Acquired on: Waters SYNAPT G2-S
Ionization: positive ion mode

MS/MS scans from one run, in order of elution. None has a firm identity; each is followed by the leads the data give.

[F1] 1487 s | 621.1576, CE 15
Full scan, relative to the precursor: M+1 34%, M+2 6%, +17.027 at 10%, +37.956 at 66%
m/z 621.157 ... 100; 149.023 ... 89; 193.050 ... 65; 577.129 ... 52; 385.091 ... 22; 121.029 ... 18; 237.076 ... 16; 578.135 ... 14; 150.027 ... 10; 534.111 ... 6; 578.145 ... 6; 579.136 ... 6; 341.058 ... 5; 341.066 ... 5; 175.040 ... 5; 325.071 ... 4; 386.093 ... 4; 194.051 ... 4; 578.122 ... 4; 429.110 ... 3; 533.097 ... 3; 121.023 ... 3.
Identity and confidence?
[M+H]+ of C32H28O13; best candidate, uncertain: O=C1OCCOCCOC(=O)c2ccc(cc2)C(=O)OCCOC(=O)c2ccc(cc2)C(=O)OCCOC(=O)c2ccc1cc2.
Annotated peaks: 237.076 = C12H13O5+ | 325.071 = C18H13O6+ | 341.066 = C18H13O7+ | 385.091 = C20H17O8+ | 621.157 = C32H29O13+ precursor
Chance of each structure for C32H28O13 [M+H]+: O=C1OCCOCCOC(=O)c2ccc(cc2)C(=O)OCCOC(=O)c2ccc(cc2)C(=O)OCCOC(=O)c2ccc1cc2, p=0.56 | none of these, p=0.44

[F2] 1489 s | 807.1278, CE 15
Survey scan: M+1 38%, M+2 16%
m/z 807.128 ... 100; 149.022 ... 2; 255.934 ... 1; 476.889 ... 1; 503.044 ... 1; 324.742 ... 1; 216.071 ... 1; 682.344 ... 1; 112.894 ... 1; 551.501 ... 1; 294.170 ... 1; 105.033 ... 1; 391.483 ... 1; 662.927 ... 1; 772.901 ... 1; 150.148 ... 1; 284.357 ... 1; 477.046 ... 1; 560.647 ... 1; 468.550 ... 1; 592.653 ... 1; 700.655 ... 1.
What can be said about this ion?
Best ion formula, uncertain: C40H32KO16+. This ion alone may not settle the call.

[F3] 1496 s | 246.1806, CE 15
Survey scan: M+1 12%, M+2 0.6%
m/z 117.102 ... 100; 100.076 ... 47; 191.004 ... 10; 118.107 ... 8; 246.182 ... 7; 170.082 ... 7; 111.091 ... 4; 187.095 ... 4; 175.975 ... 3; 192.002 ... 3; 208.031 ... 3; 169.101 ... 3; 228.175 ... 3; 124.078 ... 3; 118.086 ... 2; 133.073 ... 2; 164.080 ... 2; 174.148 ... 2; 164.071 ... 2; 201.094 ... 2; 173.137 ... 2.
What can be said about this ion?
Tentative formulas, best first: C11H24N3O3+ 0.62. If right, neutral C11H23N3O3, [M+H]+. Under C11H24N3O3+: peaks explained: 117.102 C5H13N2O+, 100.076 C5H10NO+. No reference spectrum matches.

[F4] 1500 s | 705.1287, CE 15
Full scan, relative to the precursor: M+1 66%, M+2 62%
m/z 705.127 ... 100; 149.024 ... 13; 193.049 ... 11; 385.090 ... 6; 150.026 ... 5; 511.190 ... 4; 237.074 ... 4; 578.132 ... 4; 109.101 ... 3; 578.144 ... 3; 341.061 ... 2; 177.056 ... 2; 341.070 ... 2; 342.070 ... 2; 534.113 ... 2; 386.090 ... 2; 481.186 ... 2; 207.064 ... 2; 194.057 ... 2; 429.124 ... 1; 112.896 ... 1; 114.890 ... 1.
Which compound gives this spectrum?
By mass alone: 109.101 C8H13+. No confident formula. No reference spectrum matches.
